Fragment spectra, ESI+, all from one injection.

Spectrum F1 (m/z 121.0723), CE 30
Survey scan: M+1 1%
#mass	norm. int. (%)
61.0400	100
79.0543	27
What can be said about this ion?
Tentative composition C2H9N4O2+. It comes off at 3.0 min.

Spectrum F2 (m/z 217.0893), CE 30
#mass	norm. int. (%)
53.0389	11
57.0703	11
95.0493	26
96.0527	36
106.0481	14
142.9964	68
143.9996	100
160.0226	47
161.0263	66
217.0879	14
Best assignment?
Likely magnesium adduct ion: MgC4H16N3O4Na+. It comes off at 2.9 min.

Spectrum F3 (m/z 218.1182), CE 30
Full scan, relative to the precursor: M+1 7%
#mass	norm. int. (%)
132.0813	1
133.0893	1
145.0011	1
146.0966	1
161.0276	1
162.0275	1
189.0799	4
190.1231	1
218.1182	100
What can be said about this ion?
Tentative composition C13H16NO2+. A better scan would help confirm this. It comes off at 3.0 min.

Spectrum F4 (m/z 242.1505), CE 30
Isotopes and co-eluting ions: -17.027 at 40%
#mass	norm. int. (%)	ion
69.0699	2
74.0605	2
84.0444	19	C4H6NO+
86.0966	44	C5H12N+
129.0660	19	C5H9N2O2+
162.0553	23
169.1336	2
196.1349	3
197.1289	100	C10H17N2O2+
225.1244	21	C11H17N2O3+
Best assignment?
[M+H]+ of C11H19N3O3; a weak lead is CC(C)CC1NC(=O)C(CCC(N)=O)NC1=O or something close to it. Class: Carboxylic acids and derivatives. It comes off at 3.0 min.
Chance of each structure for C11H19N3O3 [M+H]+: CC(C)CC1NC(=O)C(CCC(N)=O)NC1=O 0.62; 3-(5-butan-2-yl-3,6-dioxopiperazin-2-yl)propanamide, CCC(C)C1NC(=O)C(CCC(N)=O)NC1=O (in silico) 0.03; none of these 0.35

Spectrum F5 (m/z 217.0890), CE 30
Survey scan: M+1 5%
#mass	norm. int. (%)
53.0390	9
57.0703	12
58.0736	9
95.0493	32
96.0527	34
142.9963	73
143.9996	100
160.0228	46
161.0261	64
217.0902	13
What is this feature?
Likely magnesium adduct ion: MgC4H16N3O4Na+. It comes off at 3.0 min.

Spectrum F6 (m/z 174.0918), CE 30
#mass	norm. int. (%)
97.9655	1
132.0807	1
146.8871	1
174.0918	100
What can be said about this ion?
Tentative composition C11H12NO+. It comes off at 2.9 min.

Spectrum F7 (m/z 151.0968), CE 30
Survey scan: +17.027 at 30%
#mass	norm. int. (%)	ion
70.9824	3
86.0604	3
87.0637	6
89.0599	100	C4H9O2+
107.0708	6	C4H11O3+
151.0971	4	precursor
Identity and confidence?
C6H15O4+; most likely C6H14O4 as [M+H]+. No structure assigned. It comes off at 3.0 min.
Chance of each structure for C6H14O4 [M+H]+: Triethylene glycol, OCCOCCOCCO 0.41; none of these 0.59

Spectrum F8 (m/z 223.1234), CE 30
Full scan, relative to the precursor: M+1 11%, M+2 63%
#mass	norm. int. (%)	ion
94.0655	2
144.0812	100	C10H10N+
223.1229	8	precursor
Identity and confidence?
Tentative composition C15H15N2+. It comes off at 3.0 min.
Chance of each structure for C15H15N2 [M]+: 3-(2-pyridin-1-ium-1-ylethyl)-1H-indole, c1cc[n+](CCc2c[nH]c3ccccc23)cc1 0.20; none of these 0.80

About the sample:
Organism: Homo sapiens
Instrument: Thermo Q Exactive Plus Orbitrap
Material: jejunum lumen supernatant
Time: time point 13
Method: HILIC, positive mode
Sample: factor: Time point 13
Data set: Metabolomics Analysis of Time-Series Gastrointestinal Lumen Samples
